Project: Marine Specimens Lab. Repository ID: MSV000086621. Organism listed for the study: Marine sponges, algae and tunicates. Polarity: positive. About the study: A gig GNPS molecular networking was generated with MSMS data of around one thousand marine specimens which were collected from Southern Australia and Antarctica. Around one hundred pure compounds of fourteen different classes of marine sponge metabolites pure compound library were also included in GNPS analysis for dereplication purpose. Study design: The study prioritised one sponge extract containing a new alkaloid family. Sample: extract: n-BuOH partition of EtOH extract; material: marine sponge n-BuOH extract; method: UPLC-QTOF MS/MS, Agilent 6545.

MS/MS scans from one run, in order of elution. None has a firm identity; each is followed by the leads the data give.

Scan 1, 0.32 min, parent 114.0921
mz 53.0379 intens 22.9 <C4H5+ loss of C2H7NO>, mz 54.0422 intens 7.2, mz 55.0303 intens 13.5, mz 55.0560 intens 9.1, mz 55.9324 intens 34.8, mz 55.9964 intens 4.4, mz 56.0767 intens 1.8, mz 56.9632 intens 12.2, mz 57.0556 intens 36.6, mz 58.0648 intens 100.0 <C3H8N+ loss of C3H4O>, mz 60.0433 intens 17.8 <C2H6NO+ loss of C4H6>, mz 60.9476 intens 14.6, mz 70.0638 intens 45.7 <C4H8N+ loss of C2H4O>, mz 72.0766 intens 8.0, mz 73.0816 intens 14.9, mz 88.9078 intens 10.7
ID: C6H12NO+; most likely C6H11NO as [M+H]+. No structure assigned. This scan alone may not settle the call.

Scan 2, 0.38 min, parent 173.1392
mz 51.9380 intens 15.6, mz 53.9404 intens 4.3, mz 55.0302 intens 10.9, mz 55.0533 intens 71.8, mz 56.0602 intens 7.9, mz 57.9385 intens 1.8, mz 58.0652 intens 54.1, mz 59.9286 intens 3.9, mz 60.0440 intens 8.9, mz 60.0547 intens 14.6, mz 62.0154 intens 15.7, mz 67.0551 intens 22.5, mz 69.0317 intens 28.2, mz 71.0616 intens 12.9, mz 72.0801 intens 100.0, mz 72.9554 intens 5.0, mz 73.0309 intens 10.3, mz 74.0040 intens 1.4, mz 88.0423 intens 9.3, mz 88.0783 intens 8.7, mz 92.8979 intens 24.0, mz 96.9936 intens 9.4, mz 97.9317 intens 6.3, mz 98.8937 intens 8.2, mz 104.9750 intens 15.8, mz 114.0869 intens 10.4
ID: Low-mass fragments fit 72.0801 C4H10N+, 71.0616 C3H7N2+, 60.0440 C2H6NO+, 58.0652 C3H8N+, 55.0302 C2H3N2+. Candidate ion formulas, none certain: C7H17N4O+ (score 0.30, explains 61%). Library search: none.

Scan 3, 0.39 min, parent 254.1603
mz 53.0386 intens 5.4 <C4H5+>, mz 55.0554 intens 6.5 <C4H7+ loss of C7H13N5O2>, mz 67.0517 intens 2.4, mz 68.0501 intens 4.4 <C4H6N+ loss of C7H14N4O2>, mz 70.0649 intens 100.0 <C4H8N+ loss of C7H12N4O2>, mz 71.0502 intens 6.5 <C4H7O+ loss of C7H13N5O>, mz 71.0663 intens 10.3, mz 77.0381 intens 1.4, mz 80.0160 intens 2.4, mz 80.0479 intens 6.1 <C5H6N+ loss of C6H14N4O2>, mz 81.0309 intens 3.2, mz 82.0680 intens 5.9, mz 85.0384 intens 2.0, mz 86.0589 intens 4.6 <C4H8NO+ loss of C7H12N4O>, mz 97.0746 intens 2.9, mz 98.0600 intens 55.6 <C5H8NO+ loss of C6H12N4O>, mz 99.0573 intens 2.5, mz 100.0720 intens 1.2, mz 100.9328 intens 1.8, mz 103.0375 intens 2.0, mz 112.0864 intens 2.1, mz 114.0507 intens 1.4, mz 117.0732 intens 7.5, mz 122.0946 intens 8.8, mz 123.0766 intens 2.4, mz 124.9750 intens 2.4, mz 125.0693 intens 43.9, mz 126.0958 intens 2.6, mz 137.0701 intens 8.2 <C7H9N2O+ loss of C4H11N3O>, mz 147.9589 intens 2.4, mz 150.0873 intens 4.9, mz 154.0720 intens 15.3 <C5H8N5O+ loss of C6H12O>, mz 167.1189 intens 10.9 <C9H15N2O+ loss of C2H5N3O>, mz 168.1250 intens 1.6, mz 195.1096 intens 14.1, mz 196.1078 intens 3.4
ID: [M+H]+ of C11H19N5O2; a weak lead is Verpacamide A, NC(N)=NCCCC1NC(=O)C2CCCN2C1=O or something close to it. Likely class: Carboxylic acids and derivatives.
Candidates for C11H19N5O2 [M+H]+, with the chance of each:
Verpacamide A, NC(N)=NCCCC1NC(=O)C2CCCN2C1=O 0.67
not listed 0.33

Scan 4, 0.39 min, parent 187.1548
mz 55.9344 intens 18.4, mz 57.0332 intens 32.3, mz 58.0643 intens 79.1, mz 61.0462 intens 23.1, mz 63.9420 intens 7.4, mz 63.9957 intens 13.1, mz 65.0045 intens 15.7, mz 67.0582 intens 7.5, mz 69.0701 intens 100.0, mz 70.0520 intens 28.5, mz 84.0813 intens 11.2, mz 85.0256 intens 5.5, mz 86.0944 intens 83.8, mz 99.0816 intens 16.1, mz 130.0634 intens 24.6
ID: Low-mass fragments fit 84.0813 C5H10N+, 58.0643 C3H8N+. No formula scored well. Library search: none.

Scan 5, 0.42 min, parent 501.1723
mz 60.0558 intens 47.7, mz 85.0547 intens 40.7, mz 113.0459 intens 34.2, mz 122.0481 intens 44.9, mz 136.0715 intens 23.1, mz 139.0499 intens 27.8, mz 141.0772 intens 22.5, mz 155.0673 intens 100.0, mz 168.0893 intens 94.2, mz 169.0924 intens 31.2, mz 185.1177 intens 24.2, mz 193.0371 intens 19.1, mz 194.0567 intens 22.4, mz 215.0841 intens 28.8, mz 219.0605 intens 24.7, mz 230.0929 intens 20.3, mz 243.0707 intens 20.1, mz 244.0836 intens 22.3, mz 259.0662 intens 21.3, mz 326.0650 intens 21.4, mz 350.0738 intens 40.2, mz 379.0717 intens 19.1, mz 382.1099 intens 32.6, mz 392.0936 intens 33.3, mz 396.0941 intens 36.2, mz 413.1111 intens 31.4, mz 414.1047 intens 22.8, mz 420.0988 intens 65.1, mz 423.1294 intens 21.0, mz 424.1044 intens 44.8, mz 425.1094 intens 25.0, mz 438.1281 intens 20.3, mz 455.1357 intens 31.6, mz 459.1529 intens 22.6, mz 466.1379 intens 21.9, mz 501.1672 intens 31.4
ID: Precursor loses H2O + NH3 to 466.1379, C6H6 to 423.1294. No formula scored well. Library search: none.

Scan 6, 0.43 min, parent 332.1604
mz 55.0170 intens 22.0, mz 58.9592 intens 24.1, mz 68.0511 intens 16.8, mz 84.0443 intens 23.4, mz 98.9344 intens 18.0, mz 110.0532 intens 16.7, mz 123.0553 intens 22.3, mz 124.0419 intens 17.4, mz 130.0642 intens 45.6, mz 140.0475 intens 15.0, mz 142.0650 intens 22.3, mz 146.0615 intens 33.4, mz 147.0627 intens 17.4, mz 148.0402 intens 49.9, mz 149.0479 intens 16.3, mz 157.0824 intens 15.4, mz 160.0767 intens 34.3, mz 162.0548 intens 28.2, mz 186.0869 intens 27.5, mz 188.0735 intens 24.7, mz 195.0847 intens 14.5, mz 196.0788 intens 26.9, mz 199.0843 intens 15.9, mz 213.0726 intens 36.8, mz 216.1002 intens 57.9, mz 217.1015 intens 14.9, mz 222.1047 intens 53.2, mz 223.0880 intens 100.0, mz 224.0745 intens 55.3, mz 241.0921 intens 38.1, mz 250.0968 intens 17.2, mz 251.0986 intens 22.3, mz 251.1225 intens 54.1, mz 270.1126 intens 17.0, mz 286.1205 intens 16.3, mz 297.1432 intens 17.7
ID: Precursor loses C2H6O to 286.1205. Low-mass fragments fit 142.0650 C10H8N+, 84.0443 C4H6NO+, 55.0170 C3H3O+. Possible markers: 84.0443 (glutamate or glutamine fragment). No formula scored well. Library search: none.

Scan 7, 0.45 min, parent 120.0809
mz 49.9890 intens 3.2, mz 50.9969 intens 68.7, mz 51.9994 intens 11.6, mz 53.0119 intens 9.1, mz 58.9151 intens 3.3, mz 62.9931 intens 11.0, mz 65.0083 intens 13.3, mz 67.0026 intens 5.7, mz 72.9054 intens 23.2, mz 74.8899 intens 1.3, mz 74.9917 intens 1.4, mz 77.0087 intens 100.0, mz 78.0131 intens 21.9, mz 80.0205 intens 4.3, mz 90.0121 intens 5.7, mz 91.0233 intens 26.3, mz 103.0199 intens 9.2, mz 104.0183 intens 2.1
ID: The ion is C8H10N+. This scan alone may not settle the call. Some main peaks are unassigned, so the spectrum may be mixed.

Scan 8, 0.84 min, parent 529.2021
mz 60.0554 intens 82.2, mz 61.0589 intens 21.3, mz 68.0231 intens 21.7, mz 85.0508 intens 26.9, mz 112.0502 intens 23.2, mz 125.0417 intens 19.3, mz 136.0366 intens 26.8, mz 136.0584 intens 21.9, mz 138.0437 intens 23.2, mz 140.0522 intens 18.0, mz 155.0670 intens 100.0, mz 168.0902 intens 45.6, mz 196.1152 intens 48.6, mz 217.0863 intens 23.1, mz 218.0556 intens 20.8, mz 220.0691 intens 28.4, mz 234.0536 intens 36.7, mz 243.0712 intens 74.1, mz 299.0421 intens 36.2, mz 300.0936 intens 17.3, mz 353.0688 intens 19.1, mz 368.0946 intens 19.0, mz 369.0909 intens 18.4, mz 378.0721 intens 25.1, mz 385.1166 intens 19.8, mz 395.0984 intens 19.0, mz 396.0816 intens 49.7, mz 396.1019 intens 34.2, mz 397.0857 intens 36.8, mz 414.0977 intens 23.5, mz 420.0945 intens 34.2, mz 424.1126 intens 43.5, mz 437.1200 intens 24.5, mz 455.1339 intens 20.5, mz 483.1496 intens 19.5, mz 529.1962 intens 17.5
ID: Low-mass fragments fit 68.0231 C2H2N3+. No formula scored well. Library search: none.

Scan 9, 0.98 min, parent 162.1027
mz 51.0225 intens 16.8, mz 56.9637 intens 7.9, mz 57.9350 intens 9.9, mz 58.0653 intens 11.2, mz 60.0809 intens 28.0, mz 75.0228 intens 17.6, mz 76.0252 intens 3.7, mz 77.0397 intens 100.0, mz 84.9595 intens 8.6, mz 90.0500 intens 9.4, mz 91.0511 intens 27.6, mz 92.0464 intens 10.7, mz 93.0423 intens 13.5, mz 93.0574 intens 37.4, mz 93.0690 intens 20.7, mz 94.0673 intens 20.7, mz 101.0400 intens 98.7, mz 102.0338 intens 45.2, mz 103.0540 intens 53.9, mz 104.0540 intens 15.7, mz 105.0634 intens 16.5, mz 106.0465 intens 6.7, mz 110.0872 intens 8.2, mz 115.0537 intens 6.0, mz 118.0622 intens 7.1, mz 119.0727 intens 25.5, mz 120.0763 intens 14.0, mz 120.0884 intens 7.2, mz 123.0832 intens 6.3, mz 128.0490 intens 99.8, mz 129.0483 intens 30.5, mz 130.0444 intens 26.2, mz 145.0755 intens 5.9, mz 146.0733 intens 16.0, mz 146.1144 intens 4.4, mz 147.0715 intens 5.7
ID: Candidate ion formulas, none certain: C9H12N3+ (score 0.74, explains 56%). The first would be C9H11N3 as [M+H]+. Assuming C9H12N3+: fragments: 145.0755 C9H9N2+, 103.0540 C8H7+, 102.0338 C7H4N+, 101.0400 C8H5+, 93.0690 C7H9+, 77.0397 C6H5+, 58.0653 C3H8N+, 51.0225 C4H3+. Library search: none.

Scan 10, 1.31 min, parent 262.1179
mz 51.0237 intens 8.1 <C4H3+>, mz 55.0313 intens 6.2, mz 57.0342 intens 8.2 <C3H5O+>, mz 57.0467 intens 27.8, mz 65.0376 intens 5.8 <C5H5+ loss of C8H11N3O3>, mz 72.0430 intens 13.8 <C3H6NO+ loss of C10H10N2O2>, mz 74.0698 intens 6.7, mz 77.0392 intens 15.0 <C6H5+ loss of C7H11N3O3>, mz 79.0555 intens 20.1 <C6H7+ loss of C7H9N3O3>, mz 80.0557 intens 7.9, mz 83.0220 intens 14.1, mz 93.0427 intens 6.6, mz 94.0348 intens 6.5, mz 95.0497 intens 17.9 <C6H7O+ loss of C7H9N3O2>, mz 100.0500 intens 17.1 <C3H6N3O+ loss of C10H10O2>, mz 105.0346 intens 100.0 <C7H5O+ loss of C6H11N3O2>, mz 106.0363 intens 11.6, mz 107.0465 intens 13.8 <C2H7N2O3+ loss of C11H9N>, mz 114.0650 intens 14.5 <C4H8N3O+ loss of C9H8O2>, mz 115.0541 intens 11.7 <C9H7+ loss of C4H9N3O3>, mz 117.0578 intens 47.5, mz 120.0887 intens 6.2, mz 121.0307 intens 17.7, mz 122.0610 intens 42.3 <C7H8NO+ loss of C6H8N2O2>, mz 132.0470 intens 4.8, mz 133.0291 intens 80.8 <C8H5O2+ loss of C5H11N3O>, mz 133.0626 intens 10.5, mz 136.0777 intens 14.0, mz 143.0712 intens 4.4 <C7H11O3+ loss of C6H5N3>, mz 144.0436 intens 15.2 <C9H6NO+ loss of C4H10N2O2>, mz 146.0653 intens 15.2, mz 161.0229 intens 33.6 <C9H5O3+ loss of C4H11N3>, mz 164.0680 intens 6.5, mz 178.0505 intens 9.7 <C9H8NO3+ loss of C4H8N2>, mz 183.1038 intens 12.1, mz 219.9690 intens 9.3
ID: Ion formula probably C13H16N3O3+.

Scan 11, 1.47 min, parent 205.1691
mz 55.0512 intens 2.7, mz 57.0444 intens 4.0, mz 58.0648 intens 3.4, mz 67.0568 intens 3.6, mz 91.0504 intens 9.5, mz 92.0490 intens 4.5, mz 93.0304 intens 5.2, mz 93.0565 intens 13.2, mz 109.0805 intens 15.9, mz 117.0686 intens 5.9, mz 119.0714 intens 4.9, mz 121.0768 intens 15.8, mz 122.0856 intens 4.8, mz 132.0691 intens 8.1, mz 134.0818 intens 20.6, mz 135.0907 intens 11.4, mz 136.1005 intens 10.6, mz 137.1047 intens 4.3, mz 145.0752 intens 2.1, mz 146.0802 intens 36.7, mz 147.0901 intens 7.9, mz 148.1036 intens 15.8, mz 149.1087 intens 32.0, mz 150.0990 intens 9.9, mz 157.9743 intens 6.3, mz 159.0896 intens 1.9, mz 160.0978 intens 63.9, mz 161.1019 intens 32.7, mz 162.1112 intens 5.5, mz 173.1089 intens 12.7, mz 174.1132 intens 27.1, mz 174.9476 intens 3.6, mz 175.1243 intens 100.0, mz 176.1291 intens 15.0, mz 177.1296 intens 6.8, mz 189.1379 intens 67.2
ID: Candidate ion formulas, none certain: C13H21N2+ (score 0.42, explains 53%). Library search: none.

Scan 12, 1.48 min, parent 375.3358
mz 55.0535 intens 1.7, mz 67.0534 intens 1.5, mz 69.0691 intens 43.7 <C5H9+>, mz 70.0647 intens 14.1 <C4H8N+>, mz 72.0802 intens 100.0 <C4H10N+>, mz 73.0869 intens 3.6, mz 81.0530 intens 1.5, mz 83.0858 intens 1.3, mz 84.0816 intens 3.2, mz 86.0980 intens 1.9, mz 95.0860 intens 3.6, mz 96.0765 intens 1.6, mz 97.0988 intens 1.2, mz 106.0761 intens 2.0, mz 107.0849 intens 2.0, mz 109.1009 intens 3.3, mz 110.0566 intens 1.4, mz 111.0636 intens 1.3, mz 121.0994 intens 2.9, mz 123.1189 intens 1.3, mz 133.1011 intens 2.2, mz 135.1177 intens 6.7 <C10H15+>, mz 136.1223 intens 2.6, mz 140.1438 intens 5.6 <C9H18N+>, mz 147.1160 intens 2.8, mz 148.1191 intens 3.3, mz 149.0934 intens 2.1, mz 153.1126 intens 2.5, mz 157.1050 intens 1.2, mz 161.1357 intens 1.7, mz 163.1096 intens 2.1, mz 166.1202 intens 1.3, mz 176.1553 intens 1.2, mz 191.1814 intens 1.6, mz 273.2454 intens 1.6, mz 290.2445 intens 6.6
ID: C24H43N2O+; most likely C24H42N2O as [M+H]+. No structure assigned.

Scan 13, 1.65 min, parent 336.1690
mz 60.0441 intens 28.7 <C2H6NO+>, mz 67.0534 intens 3.6, mz 74.0578 intens 3.8, mz 83.0650 intens 4.7, mz 85.0413 intens 3.4, mz 87.9858 intens 3.9, mz 88.0356 intens 7.2, mz 88.0754 intens 8.4 <C4H10NO+>, mz 95.0464 intens 12.7, mz 113.0552 intens 3.5, mz 114.0642 intens 7.8, mz 123.0443 intens 26.3 <C7H7O2+>, mz 134.0330 intens 4.6, mz 135.0475 intens 6.0, mz 142.0923 intens 5.2, mz 151.0741 intens 4.9 <C9H11O2+ loss of C11H11N3>, mz 206.0831 intens 9.5, mz 219.0884 intens 7.7, mz 220.0994 intens 47.0, mz 221.0400 intens 3.4, mz 221.1055 intens 58.2 <C15H13N2+ loss of C5H9NO2>, mz 222.1075 intens 16.0, mz 231.0846 intens 4.9, mz 232.0919 intens 8.8, mz 233.0764 intens 4.7, mz 234.0708 intens 4.6, mz 246.1029 intens 17.6 <C16H12N3+ loss of C4H10O2>, mz 247.0829 intens 5.6, mz 247.1075 intens 12.4, mz 248.0909 intens 9.2, mz 249.1021 intens 100.0 <C16H13N2O+ loss of C4H9NO>, mz 250.1023 intens 16.9, mz 262.1343 intens 81.6 <C17H16N3+ loss of C3H6O2>, mz 263.1358 intens 10.7, mz 289.1288 intens 4.6, mz 336.1669 intens 6.1 <C20H22N3O2+ precursor>
ID: C20H22N3O2+; most likely C20H21N3O2 as [M+H]+. No structure assigned.

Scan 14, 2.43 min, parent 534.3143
mz 55.0405 intens 3.7, mz 60.0798 intens 6.9 <C3H10N+>, mz 63.0638 intens 3.3, mz 69.0688 intens 3.4, mz 71.0597 intens 2.8, mz 86.0966 intens 41.3 <C5H12N+>, mz 104.1073 intens 100.0 <C5H14NO+>, mz 105.1115 intens 3.7, mz 118.0868 intens 2.9, mz 125.0012 intens 6.0, mz 146.9825 intens 41.5, mz 147.9853 intens 3.6, mz 154.0221 intens 3.5, mz 161.0022 intens 7.3, mz 161.1276 intens 3.5, mz 175.0116 intens 3.2, mz 187.0107 intens 5.1, mz 188.9933 intens 5.1, mz 205.0263 intens 3.8, mz 206.0569 intens 21.6, mz 207.0597 intens 3.5, mz 216.0376 intens 3.0, mz 219.0055 intens 20.5, mz 222.9912 intens 6.7, mz 246.0869 intens 6.4, mz 278.0730 intens 4.5, mz 289.0800 intens 9.8, mz 289.1071 intens 4.8, mz 333.2381 intens 2.6, mz 373.1404 intens 56.5, mz 374.1406 intens 11.8, mz 375.1381 intens 3.4, mz 429.1978 intens 4.9, mz 455.3895 intens 2.8, mz 457.2258 intens 3.5, mz 479.3612 intens 4.1
ID: A weak lead: LPC 16:0;O, C24H50NO8P, [M+Na]+. Another ion of the same compound would help confirm this.

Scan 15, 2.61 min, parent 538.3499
mz 55.0538 intens 1.1, mz 58.0637 intens 2.1, mz 59.0725 intens 5.6, mz 60.0803 intens 5.6 <C3H10N+>, mz 69.0679 intens 1.1, mz 75.0414 intens 1.1, mz 86.0957 intens 23.0 <C5H12N+>, mz 91.0523 intens 1.9, mz 95.0856 intens 1.2, mz 104.1058 intens 100.0 <C5H14NO+>, mz 105.1093 intens 4.4, mz 109.0992 intens 1.3, mz 119.0824 intens 1.5, mz 124.9980 intens 9.8, mz 166.0629 intens 4.8 <C5H13NO3P+>, mz 184.0727 intens 33.2 <C5H15NO4P+>, mz 185.0785 intens 1.8, mz 195.1468 intens 1.6, mz 224.1075 intens 3.6, mz 238.0825 intens 10.7 <C8H17NO5P+>, mz 256.0929 intens 4.5 <C8H19NO6P+>, mz 312.1551 intens 1.6, mz 368.2211 intens 1.0, mz 410.2292 intens 1.5, mz 413.8218 intens 2.7, mz 432.0291 intens 1.1, mz 451.2634 intens 1.1
ID: Probably LPC 18:1;O, C26H52NO8P, as [M+H]+.

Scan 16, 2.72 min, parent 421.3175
mz 57.0698 intens 100.0 <C4H9+>, mz 58.0747 intens 3.8, mz 71.0516 intens 3.3, mz 85.0632 intens 1.8, mz 90.0313 intens 2.0, mz 107.0920 intens 2.4, mz 125.0724 intens 8.7, mz 126.0516 intens 3.3, mz 127.0439 intens 1.8, mz 191.1176 intens 1.9, mz 192.1153 intens 2.5, mz 198.2209 intens 3.5, mz 208.1420 intens 2.2, mz 209.1268 intens 29.1 <C11H17N2O2+>, mz 210.1073 intens 7.1, mz 210.1257 intens 5.7 <C15H16N+>, mz 218.1266 intens 15.0 <C12H16N3O+>, mz 219.1108 intens 8.3 <C12H15N2O2+>, mz 219.1246 intens 5.5 <C11H15N4O+>, mz 269.0378 intens 3.2, mz 270.1078 intens 2.1, mz 274.1940 intens 1.6, mz 275.1730 intens 6.3 <C16H23N2O2+ loss of C7H18N2O>, mz 276.1776 intens 2.0, mz 292.2033 intens 36.0, mz 293.1874 intens 13.4 <C16H25N2O3+ loss of C7H16N2>, mz 294.1925 intens 5.4, mz 302.1859 intens 50.3, mz 303.1876 intens 7.5, mz 304.2002 intens 3.2, mz 343.2213 intens 3.1, mz 375.6634 intens 1.5, mz 376.2621 intens 82.5 <C21H34N3O3+ loss of C2H7N>, mz 377.1750 intens 2.0, mz 377.2613 intens 37.4, mz 378.2635 intens 6.6
ID: Ion formula probably C23H41N4O3+.
